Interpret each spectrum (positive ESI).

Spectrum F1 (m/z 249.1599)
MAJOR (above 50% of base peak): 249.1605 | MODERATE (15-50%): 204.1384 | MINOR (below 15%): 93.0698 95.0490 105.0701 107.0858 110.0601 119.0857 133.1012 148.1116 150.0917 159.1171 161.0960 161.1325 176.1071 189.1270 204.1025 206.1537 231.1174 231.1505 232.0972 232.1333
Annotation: Ion formula probably C14H21N2O2+. Elutes at 3.9 min.
Fragment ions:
  93.0698 C7H9+ loss of C7H12N2O2
  95.0490 C6H7O+ loss of C8H14N2O
  105.0701 C8H9+ loss of C6H12N2O2
  107.0858 C8H11+ loss of C6H10N2O2
  110.0601 C6H8NO+ loss of C8H13NO
  119.0857 C9H11+ loss of C5H10N2O2
  148.1116 C10H14N+ loss of C4H7NO2
  150.0917 C9H12NO+ loss of C5H9NO
  159.1171 C12H15+ loss of C2H6N2O2
  161.0960 C11H13O+ loss of C3H8N2O
  161.1325 C12H17+ loss of C2H4N2O2
  176.1071 C11H14NO+ loss of C3H7NO
  189.1270 C13H17O+ loss of CH4N2O
  204.1025 C12H14NO2+ loss of C2H7N
  204.1384 C13H18NO+ loss of CH3NO
  206.1537 C13H20NO+ loss of HNCO
  232.1333 C14H18NO2+ loss of NH3
  249.1605 C14H21N2O2+ precursor

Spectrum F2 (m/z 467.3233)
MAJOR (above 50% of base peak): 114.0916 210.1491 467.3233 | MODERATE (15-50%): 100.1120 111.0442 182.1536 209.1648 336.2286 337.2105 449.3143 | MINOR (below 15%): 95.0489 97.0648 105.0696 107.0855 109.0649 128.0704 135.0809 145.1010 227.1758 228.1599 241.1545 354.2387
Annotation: Likely formula C24H42N4O5 ([M+H]+, ion C24H43N4O5+). Elutes at 4.7 min.
Fragment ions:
  95.0489 C6H7O+
  97.0648 C6H9O+
  100.1120 C6H14N+
  105.0696 C8H9+
  107.0855 C8H11+
  109.0649 C7H9O+
  111.0442 C6H7O2+
  114.0916 C6H12NO+
  128.0704 C6H10NO2+
  135.0809 C9H11O+
  145.1010 C11H13+
  182.1536 C11H20NO+
  209.1648 C12H21N2O+
  210.1491 C12H20NO2+
  227.1758 C12H23N2O2+
  228.1599 C12H22NO3+
  241.1545 C12H21N2O3+
  336.2286 C18H30N3O3+ loss of C6H13NO2
  354.2387 C18H32N3O4+ loss of C6H11NO
  467.3233 C24H43N4O5+ precursor

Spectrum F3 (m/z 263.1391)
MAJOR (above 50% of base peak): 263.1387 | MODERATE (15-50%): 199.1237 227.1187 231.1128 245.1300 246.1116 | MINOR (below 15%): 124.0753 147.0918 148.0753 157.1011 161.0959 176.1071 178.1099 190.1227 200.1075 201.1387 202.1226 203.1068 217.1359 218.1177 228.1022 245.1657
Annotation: Ion formula C14H19N2O3+; adduct and structure open. Elutes at 3.7 min.
Fragment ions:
  124.0753 C7H10NO+ loss of C7H9NO2
  147.0918 C9H11N2+ loss of C5H8O3
  148.0753 C9H10NO+ loss of C5H9NO2
  157.1011 C12H13+ loss of C2H6N2O3
  161.0959 C11H13O+ loss of C3H6N2O2
  176.1071 C11H14NO+ loss of C3H5NO2
  178.1099 C10H14N2O+•
  190.1227 C12H16NO+ loss of C2H3NO2
  199.1237 C13H15N2+ loss of CH2O2 + H2O
  200.1075 C13H14NO+ loss of CH5NO2
  201.1387 C13H17N2+ loss of CH2O3
  202.1226 C13H16NO+ loss of CH3NO2
  203.1068 C13H15O2+ loss of CH4N2O
  218.1177 C13H16NO2+ loss of CH3NO
  227.1187 C14H15N2O+ loss of 2 H2O
  228.1022 C14H14NO2+ loss of H2O + NH3
  231.1128 C13H15N2O2+ loss of CH4O
  246.1116 C14H16NO3+ loss of NH3
  263.1387 C14H19N2O3+ precursor

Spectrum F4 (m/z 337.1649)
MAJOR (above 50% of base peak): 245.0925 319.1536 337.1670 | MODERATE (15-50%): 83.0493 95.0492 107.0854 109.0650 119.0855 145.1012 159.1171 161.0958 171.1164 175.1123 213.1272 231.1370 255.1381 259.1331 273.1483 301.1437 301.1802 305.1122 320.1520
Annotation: Mass differences fit H2O to 319.1536, 2 H2O to 301.1437, CH2O2 + H2O to 273.1483, C6H10O5 to 175.1123. By mass alone: 171.1164 C13H15+, 159.1171 C12H15+, 145.1012 C11H13+, 119.0855 C9H11+, 109.0650 C7H9O+, 107.0854 C8H11+, 95.0492 C6H7O+, 83.0493 C5H7O+. No formula scored well. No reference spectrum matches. Elutes at 5.0 min.

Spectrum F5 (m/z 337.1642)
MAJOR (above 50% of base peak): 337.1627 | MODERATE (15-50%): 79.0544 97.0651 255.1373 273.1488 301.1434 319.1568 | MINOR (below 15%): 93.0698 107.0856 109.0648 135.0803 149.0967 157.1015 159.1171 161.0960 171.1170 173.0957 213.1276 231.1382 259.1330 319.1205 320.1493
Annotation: Ion formula probably C18H25O6+. Elutes at 4.6 min.
Fragment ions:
  79.0544 C6H7+
  93.0698 C7H9+
  97.0651 C6H9O+
  107.0856 C8H11+
  109.0648 C7H9O+
  135.0803 C9H11O+
  149.0967 C10H13O+ loss of C8H12O5
  157.1015 C12H13+ loss of C6H12O6
  159.1171 C12H15+ loss of C6H10O6
  161.0960 C11H13O+ loss of C7H12O5
  171.1170 C13H15+ loss of C5H10O6
  173.0957 C12H13O+ loss of C6H12O5
  213.1276 C15H17O+ loss of C3H8O5
  231.1382 C15H19O2+ loss of C3H6O4
  255.1373 C17H19O2+ loss of CH6O4
  259.1330 C16H19O3+ loss of C2H6O3
  273.1488 C17H21O3+ loss of CH2O2 + H2O
  301.1434 C18H21O4+ loss of 2 H2O
  337.1627 C18H25O6+ precursor

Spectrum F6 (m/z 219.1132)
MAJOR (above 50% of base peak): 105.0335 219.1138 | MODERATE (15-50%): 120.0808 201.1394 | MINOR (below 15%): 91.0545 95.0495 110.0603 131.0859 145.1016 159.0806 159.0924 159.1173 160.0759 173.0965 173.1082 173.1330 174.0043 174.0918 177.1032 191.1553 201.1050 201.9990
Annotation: Likely formula C12H14N2O2 ([M+H]+, ion C12H15N2O2+). Elutes at 3.9 min.
Fragment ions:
  91.0545 C7H7+ loss of C5H8N2O2
  95.0495 C6H7O+ loss of C6H8N2O
  105.0335 C7H5O+ loss of C5H10N2O
  110.0603 C6H8NO+ loss of C6H7NO
  120.0808 C8H10N+ loss of C4H5NO2
  131.0859 C10H11+ loss of C2H4N2O2
  145.1016 C11H13+ loss of CH2N2O2
  159.0806 C11H11O+ loss of CH4N2O
  159.0924 C10H11N2+ loss of C2H4O2
  160.0759 C10H10NO+ loss of C2H5NO
  173.1082 C11H13N2+ loss of CH2O2
  174.0918 C11H12NO+ loss of CH3NO
  177.1032 C10H13N2O+ loss of C2H2O
  219.1138 C12H15N2O2+ precursor

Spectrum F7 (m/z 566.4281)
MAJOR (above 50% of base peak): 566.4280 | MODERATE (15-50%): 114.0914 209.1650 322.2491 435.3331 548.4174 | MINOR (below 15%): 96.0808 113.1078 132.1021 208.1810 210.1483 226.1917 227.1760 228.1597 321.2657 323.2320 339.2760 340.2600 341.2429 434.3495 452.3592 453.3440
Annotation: Tentatively O=C1CCCCCNC(=O)CCCCCNC(=O)CCCCCNC(=O)CCCCCNC(=O)CCCCCN1 (C30H55N5O5, [M+H]+). Elutes at 4.9 min.
Fragment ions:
  96.0808 C6H10N+
  113.1078 C6H13N2+
  114.0914 C6H12NO+
  208.1810 C12H22N3+
  209.1650 C12H21N2O+
  226.1917 C12H24N3O+
  227.1760 C12H23N2O2+
  228.1597 C12H22NO3+
  321.2657 C18H33N4O+
  322.2491 C18H32N3O2+
  339.2760 C18H35N4O2+
  340.2600 C18H34N3O3+
  341.2429 C18H33N2O4+
  435.3331 C24H43N4O3+ loss of C6H13NO2
  453.3440 C24H45N4O4+ loss of C6H11NO
  548.4174 C30H54N5O4+ loss of H2O
  566.4280 C30H56N5O5+ precursor
Possible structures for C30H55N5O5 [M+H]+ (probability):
  O=C1CCCCCNC(=O)CCCCCNC(=O)CCCCCNC(=O)CCCCCNC(=O)CCCCCN1 (0.58)
  none of these (0.42)

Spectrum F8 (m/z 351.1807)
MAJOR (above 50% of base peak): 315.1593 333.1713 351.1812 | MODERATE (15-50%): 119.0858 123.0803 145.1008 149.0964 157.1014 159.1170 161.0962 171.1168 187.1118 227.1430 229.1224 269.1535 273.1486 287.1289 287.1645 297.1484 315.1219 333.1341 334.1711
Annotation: Likely formula C19H26O6 ([M+H]+, ion C19H27O6+). Elutes at 5.0 min.
Fragment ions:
  119.0858 C9H11+
  123.0803 C8H11O+
  145.1008 C11H13+
  149.0964 C10H13O+
  157.1014 C12H13+ loss of C7H14O6
  159.1170 C12H15+ loss of C7H12O6
  161.0962 C11H13O+ loss of C8H14O5
  171.1168 C13H15+ loss of C6H12O6
  187.1118 C13H15O+ loss of C6H12O5
  227.1430 C16H19O+ loss of C3H8O5
  229.1224 C15H17O2+ loss of C4H10O4
  269.1535 C18H21O2+ loss of CH6O4
  273.1486 C17H21O3+ loss of C2H6O3
  287.1289 C17H19O4+ loss of C2H8O2
  287.1645 C18H23O3+ loss of CH2O2 + H2O
  297.1484 C19H21O3+ loss of 3 H2O
  315.1593 C19H23O4+ loss of 2 H2O
  351.1812 C19H27O6+ precursor

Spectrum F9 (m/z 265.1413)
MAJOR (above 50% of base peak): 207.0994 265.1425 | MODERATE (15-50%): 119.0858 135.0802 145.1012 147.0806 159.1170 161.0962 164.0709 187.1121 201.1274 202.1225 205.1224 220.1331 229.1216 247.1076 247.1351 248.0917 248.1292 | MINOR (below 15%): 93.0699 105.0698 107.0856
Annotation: Ion formula probably C13H22NaO4+. The call may need more than this one scan. Elutes at 4.3 min.
Fragment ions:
  93.0699 C7H9+ loss of C6H13NaO4
  105.0698 C8H9+ loss of C5H13NaO4
  107.0856 C8H11+ loss of C5H11NaO4
  119.0858 C9H11+ loss of C4H11NaO4
  135.0802 C9H11O+ loss of C4H11NaO3
  145.1012 C11H13+ loss of C2H9NaO4
  147.0806 C10H11O+ loss of C3H11NaO3
  159.1170 C12H15+ loss of CH7NaO4
  161.0962 C11H13O+ loss of C2H9NaO3
  187.1121 C13H15O+ loss of H7NaO3
  205.1224 C13H17O2+ loss of H5NaO2
  207.0994 C10H16NaO3+ loss of C3H6O
  265.1425 C13H22NaO4+ precursor

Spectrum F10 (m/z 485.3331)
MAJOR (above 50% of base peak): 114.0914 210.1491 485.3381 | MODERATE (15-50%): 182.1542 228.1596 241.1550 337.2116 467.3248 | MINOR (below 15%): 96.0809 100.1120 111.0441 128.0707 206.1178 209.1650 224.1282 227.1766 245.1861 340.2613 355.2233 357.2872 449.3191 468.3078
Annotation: By mass alone: 128.0707 C6H10NO2+, 114.0914 C6H12NO+, 100.1120 C6H14N+, 96.0809 C6H10N+. No formula scored well. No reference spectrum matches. Elutes at 4.4 min.

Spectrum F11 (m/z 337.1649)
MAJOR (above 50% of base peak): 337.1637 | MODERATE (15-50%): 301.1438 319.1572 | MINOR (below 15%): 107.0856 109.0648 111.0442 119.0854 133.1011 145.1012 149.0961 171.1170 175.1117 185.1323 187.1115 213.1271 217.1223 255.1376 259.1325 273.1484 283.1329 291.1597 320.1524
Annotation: Likely formula C18H24O6 ([M+H]+, ion C18H25O6+). Elutes at 4.5 min.
Fragment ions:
  107.0856 C8H11+
  109.0648 C7H9O+
  111.0442 C6H7O2+
  119.0854 C9H11+
  145.1012 C11H13+ loss of C7H12O6
  149.0961 C10H13O+ loss of C8H12O5
  171.1170 C13H15+ loss of C5H10O6
  175.1117 C12H15O+ loss of C6H10O5
  185.1323 C14H17+ loss of C4H8O6
  187.1115 C13H15O+ loss of C5H10O5
  213.1271 C15H17O+ loss of C3H8O5
  217.1223 C14H17O2+ loss of C4H8O4
  255.1376 C17H19O2+ loss of CH6O4
  259.1325 C16H19O3+ loss of C2H6O3
  273.1484 C17H21O3+ loss of CH2O2 + H2O
  283.1329 C18H19O3+ loss of 3 H2O
  291.1597 C17H23O4+ loss of CH2O2
  301.1438 C18H21O4+ loss of 2 H2O
  337.1637 C18H25O6+ precursor

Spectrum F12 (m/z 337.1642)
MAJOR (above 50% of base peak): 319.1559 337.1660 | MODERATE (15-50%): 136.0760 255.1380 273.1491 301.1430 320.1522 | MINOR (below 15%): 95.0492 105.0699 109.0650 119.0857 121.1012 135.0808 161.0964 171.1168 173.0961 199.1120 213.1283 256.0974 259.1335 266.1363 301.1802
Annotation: Likely formula C18H24O6 ([M+H]+, ion C18H25O6+). Elutes at 4.7 min.
Fragment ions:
  95.0492 C6H7O+
  105.0699 C8H9+
  109.0650 C7H9O+
  119.0857 C9H11+
  135.0808 C9H11O+
  161.0964 C11H13O+ loss of C7H12O5
  171.1168 C13H15+ loss of C5H10O6
  173.0961 C12H13O+ loss of C6H12O5
  199.1120 C14H15O+ loss of C4H10O5
  213.1283 C15H17O+ loss of C3H8O5
  255.1380 C17H19O2+ loss of CH6O4
  259.1335 C16H19O3+ loss of C2H6O3
  273.1491 C17H21O3+ loss of CH2O2 + H2O
  301.1430 C18H21O4+ loss of 2 H2O
  337.1660 C18H25O6+ precursor

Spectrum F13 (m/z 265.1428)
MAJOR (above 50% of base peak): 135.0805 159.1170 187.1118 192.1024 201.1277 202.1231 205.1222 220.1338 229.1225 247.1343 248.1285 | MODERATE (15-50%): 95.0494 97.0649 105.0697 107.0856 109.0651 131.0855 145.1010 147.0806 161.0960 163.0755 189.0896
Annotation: Likely formula C15H20O4 ([M+H]+, ion C15H21O4+). Elutes at 4.3 min.
Fragment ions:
  95.0494 C6H7O+ loss of C9H14O3
  97.0649 C6H9O+ loss of C9H12O3
  105.0697 C8H9+ loss of C7H12O4
  107.0856 C8H11+ loss of C7H10O4
  109.0651 C7H9O+ loss of C8H12O3
  131.0855 C10H11+ loss of C5H10O4
  135.0805 C9H11O+ loss of C6H10O3
  145.1010 C11H13+ loss of C4H8O4
  147.0806 C10H11O+ loss of C5H10O3
  159.1170 C12H15+ loss of C3H6O4
  161.0960 C11H13O+ loss of C4H8O3
  163.0755 C10H11O2+ loss of C5H10O2
  187.1118 C13H15O+ loss of C2H6O3
  201.1277 C14H17O+ loss of CH2O2 + H2O
  205.1222 C13H17O2+ loss of C2H4O2
  229.1225 C15H17O2+ loss of 2 H2O

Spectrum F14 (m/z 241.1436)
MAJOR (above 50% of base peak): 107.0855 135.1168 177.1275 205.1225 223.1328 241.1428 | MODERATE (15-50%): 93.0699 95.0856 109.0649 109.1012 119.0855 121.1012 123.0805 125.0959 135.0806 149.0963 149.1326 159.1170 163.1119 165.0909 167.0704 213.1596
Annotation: Likely formula C13H20O4 ([M+H]+, ion C13H21O4+). Elutes at 4.6 min.
Fragment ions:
  93.0699 C7H9+ loss of C6H12O4
  95.0856 C7H11+ loss of C6H10O4
  107.0855 C8H11+ loss of C5H10O4
  109.0649 C7H9O+ loss of C6H12O3
  109.1012 C8H13+ loss of C5H8O4
  119.0855 C9H11+ loss of C4H10O4
  123.0805 C8H11O+ loss of C5H10O3
  125.0959 C8H13O+ loss of C5H8O3
  135.0806 C9H11O+ loss of C4H10O3
  135.1168 C10H15+ loss of C3H6O4
  149.0963 C10H13O+ loss of C3H8O3
  149.1326 C11H17+ loss of C2H4O4
  159.1170 C12H15+ loss of CH6O4
  163.1119 C11H15O+ loss of C2H6O3
  165.0909 C10H13O2+ loss of C3H8O2
  167.0704 C9H11O3+ loss of C4H10O
  177.1275 C12H17O+ loss of CH2O2 + H2O
  205.1225 C13H17O2+ loss of 2 H2O
  223.1328 C13H19O3+ loss of H2O
  241.1428 C13H21O4+ precursor

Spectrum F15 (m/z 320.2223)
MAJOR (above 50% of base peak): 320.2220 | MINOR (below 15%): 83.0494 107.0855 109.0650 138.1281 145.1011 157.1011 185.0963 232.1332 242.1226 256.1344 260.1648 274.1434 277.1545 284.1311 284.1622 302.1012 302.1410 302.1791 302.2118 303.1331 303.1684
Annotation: Likely formula C19H29NO3 ([M+H]+, ion C19H30NO3+). Elutes at 4.4 min.

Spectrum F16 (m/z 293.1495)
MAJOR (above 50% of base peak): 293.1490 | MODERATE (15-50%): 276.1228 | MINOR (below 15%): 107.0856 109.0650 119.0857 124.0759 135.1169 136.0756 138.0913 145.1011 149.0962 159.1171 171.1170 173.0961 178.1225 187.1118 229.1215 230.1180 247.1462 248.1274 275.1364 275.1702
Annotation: Likely formula C15H20N2O4 ([M+H]+, ion C15H21N2O4+). Elutes at 4.4 min.
Fragment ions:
  107.0856 C8H11+ loss of C7H10N2O4
  109.0650 C7H9O+ loss of C8H12N2O3
  119.0857 C9H11+ loss of C6H10N2O4
  124.0759 C7H10NO+ loss of C8H11NO3
  135.1169 C10H15+ loss of C5H6N2O4
  136.0756 C8H10NO+ loss of C7H11NO3
  138.0913 C8H12NO+ loss of C7H9NO3
  145.1011 C11H13+ loss of C4H8N2O4
  149.0962 C10H13O+ loss of C5H8N2O3
  159.1171 C12H15+ loss of C3H6N2O4
  171.1170 C13H15+ loss of C2H6N2O4
  173.0961 C12H13O+ loss of C3H8N2O3
  178.1225 C11H16NO+ loss of C4H5NO3
  187.1118 C13H15O+ loss of C2H6N2O3
  230.1180 C14H16NO2+ loss of CH5NO2
  248.1274 C14H18NO3+ loss of CH3NO
  276.1228 C15H18NO4+ loss of NH3
  293.1490 C15H21N2O4+ precursor
Possible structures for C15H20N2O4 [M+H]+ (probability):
  Bripiodionen, CC(C)C1OC(=C2C(=O)C(CC(N)=O)N=C2O)C=CC1C (0.17)
  Epiderstatin, CC1CC(C)C(O)=NC1=CC(=O)CC1CC(=O)N=C(O)C1 (0.09)
  none of these (0.74)

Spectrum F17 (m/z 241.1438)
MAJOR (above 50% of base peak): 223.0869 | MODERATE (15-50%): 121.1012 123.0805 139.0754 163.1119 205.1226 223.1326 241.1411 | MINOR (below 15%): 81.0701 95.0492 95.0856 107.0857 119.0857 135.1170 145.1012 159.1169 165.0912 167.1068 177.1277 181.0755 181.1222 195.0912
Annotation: Likely formula C13H20O4 ([M+H]+, ion C13H21O4+). Elutes at 4.2 min.
Fragment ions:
  81.0701 C6H9+ loss of C7H12O4
  95.0492 C6H7O+ loss of C7H14O3
  95.0856 C7H11+ loss of C6H10O4
  107.0857 C8H11+ loss of C5H10O4
  119.0857 C9H11+ loss of C4H10O4
  123.0805 C8H11O+ loss of C5H10O3
  135.1170 C10H15+ loss of C3H6O4
  139.0754 C8H11O2+ loss of C5H10O2
  145.1012 C11H13+ loss of C2H8O4
  159.1169 C12H15+ loss of CH6O4
  163.1119 C11H15O+ loss of C2H6O3
  165.0912 C10H13O2+ loss of C3H8O2
  167.1068 C10H15O2+ loss of C3H6O2
  177.1277 C12H17O+ loss of CH2O2 + H2O
  181.1222 C11H17O2+ loss of C2H4O2
  205.1226 C13H17O2+ loss of 2 H2O
  223.1326 C13H19O3+ loss of H2O
  241.1411 C13H21O4+ precursor

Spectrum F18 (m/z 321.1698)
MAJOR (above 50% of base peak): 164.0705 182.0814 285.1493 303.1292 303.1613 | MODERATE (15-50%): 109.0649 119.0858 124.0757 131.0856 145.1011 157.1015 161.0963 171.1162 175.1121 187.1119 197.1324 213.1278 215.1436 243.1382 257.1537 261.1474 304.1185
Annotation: Mass differences fit 2 H2O to 285.1493, C2H4O2 to 261.1474, CH2O2 + H2O to 257.1537, C6H10O4 to 175.1121. By mass alone: 157.1015 C12H13+, 145.1011 C11H13+, 131.0856 C10H11+, 124.0757 C7H10NO+, 119.0858 C9H11+, 109.0649 C7H9O+. No formula scored well. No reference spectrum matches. Elutes at 4.5 min.

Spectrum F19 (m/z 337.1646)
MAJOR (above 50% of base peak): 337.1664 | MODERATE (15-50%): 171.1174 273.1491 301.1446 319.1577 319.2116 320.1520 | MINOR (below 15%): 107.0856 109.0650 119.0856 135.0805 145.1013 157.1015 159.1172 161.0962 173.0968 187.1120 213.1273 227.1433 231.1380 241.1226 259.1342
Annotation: Likely formula C18H24O6 ([M+H]+, ion C18H25O6+). Elutes at 4.4 min.
Fragment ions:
  107.0856 C8H11+
  109.0650 C7H9O+
  119.0856 C9H11+
  135.0805 C9H11O+
  145.1013 C11H13+ loss of C7H12O6
  157.1015 C12H13+ loss of C6H12O6
  159.1172 C12H15+ loss of C6H10O6
  161.0962 C11H13O+ loss of C7H12O5
  171.1174 C13H15+ loss of C5H10O6
  173.0968 C12H13O+ loss of C6H12O5
  187.1120 C13H15O+ loss of C5H10O5
  213.1273 C15H17O+ loss of C3H8O5
  227.1433 C16H19O+ loss of C2H6O5
  231.1380 C15H19O2+ loss of C3H6O4
  241.1226 C16H17O2+ loss of C2H8O4
  273.1491 C17H21O3+ loss of CH2O2 + H2O
  337.1664 C18H25O6+ precursor

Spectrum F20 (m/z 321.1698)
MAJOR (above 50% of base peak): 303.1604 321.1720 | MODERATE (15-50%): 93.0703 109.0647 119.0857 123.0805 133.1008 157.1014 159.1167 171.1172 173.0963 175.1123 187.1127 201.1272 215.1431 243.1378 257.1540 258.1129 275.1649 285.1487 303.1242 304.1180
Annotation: Mass differences fit 2 H2O to 285.1487, CH2O2 to 275.1649, CH2O2 + H2O to 257.1540, C6H10O5 to 159.1167. By mass alone: 171.1172 C13H15+, 159.1167 C12H15+, 157.1014 C12H13+, 123.0805 C8H11O+, 119.0857 C9H11+, 109.0647 C7H9O+, 93.0703 C7H9+. No formula scored well. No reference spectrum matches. Elutes at 5.1 min.

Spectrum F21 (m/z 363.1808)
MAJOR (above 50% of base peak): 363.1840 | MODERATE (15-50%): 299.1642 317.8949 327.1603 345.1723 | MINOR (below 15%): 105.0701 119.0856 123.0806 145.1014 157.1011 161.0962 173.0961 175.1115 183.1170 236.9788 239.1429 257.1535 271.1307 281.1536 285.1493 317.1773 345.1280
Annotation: Mass differences fit 2 H2O to 327.1603, CH2O2 + H2O to 299.1642, C6H12O6 to 183.1170. By mass alone: 157.1011 C12H13+, 145.1014 C11H13+, 123.0806 C8H11O+, 119.0856 C9H11+, 105.0701 C8H9+. No formula scored well. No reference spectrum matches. Elutes at 5.1 min.

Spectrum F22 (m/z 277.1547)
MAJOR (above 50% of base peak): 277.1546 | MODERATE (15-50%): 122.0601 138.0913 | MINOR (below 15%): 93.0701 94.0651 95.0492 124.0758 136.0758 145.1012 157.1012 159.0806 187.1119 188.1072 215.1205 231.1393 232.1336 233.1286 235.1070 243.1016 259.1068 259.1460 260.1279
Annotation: Ion formula C15H21N2O3+; adduct and structure open. A better scan would help confirm this. Elutes at 3.9 min.
Fragment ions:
  93.0701 C7H9+ loss of C8H12N2O3
  94.0651 C6H8N+ loss of C9H13NO3
  95.0492 C6H7O+ loss of C9H14N2O2
  122.0601 C7H8NO+ loss of C8H13NO2
  124.0758 C7H10NO+ loss of C8H11NO2
  136.0758 C8H10NO+ loss of C7H11NO2
  138.0913 C8H12NO+ loss of C7H9NO2
  145.1012 C11H13+ loss of C4H8N2O3
  157.1012 C12H13+ loss of C3H8N2O3
  159.0806 C11H11O+ loss of C4H10N2O2
  187.1119 C13H15O+ loss of C2H6N2O2
  188.1072 C12H14NO+ loss of C3H7NO2
  232.1336 C14H18NO2+ loss of CH3NO
  233.1286 C13H17N2O2+ loss of C2H4O
  235.1070 C12H15N2O3+ loss of C3H6
  260.1279 C15H18NO3+ loss of NH3
  277.1546 C15H21N2O3+ precursor

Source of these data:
Source given for the study: environmental samples
MS platform: Q Exactive
Material: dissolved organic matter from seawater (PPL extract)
Extract: solid phase extraction (PPL), methanol
Method: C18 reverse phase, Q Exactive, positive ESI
Data set: Lab ETNP 2017 and 2018
Accession: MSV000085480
